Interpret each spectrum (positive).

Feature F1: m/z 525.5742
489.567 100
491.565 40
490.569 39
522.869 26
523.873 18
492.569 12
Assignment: Likely inorganic or metal-containing ion. Retention time: 9.4 min.

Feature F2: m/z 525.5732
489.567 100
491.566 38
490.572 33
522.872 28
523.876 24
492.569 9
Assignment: Likely inorganic or metal-containing ion. Retention time: 9.4 min.

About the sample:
Organism or sample type: Cyanobacteria
Acquired on: maXis
Preparation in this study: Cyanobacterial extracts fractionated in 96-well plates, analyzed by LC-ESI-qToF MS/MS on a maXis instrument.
Sample: method: LC-ESI-qToF MS/MS, maXis
Study: Cyanobacteria
MassIVE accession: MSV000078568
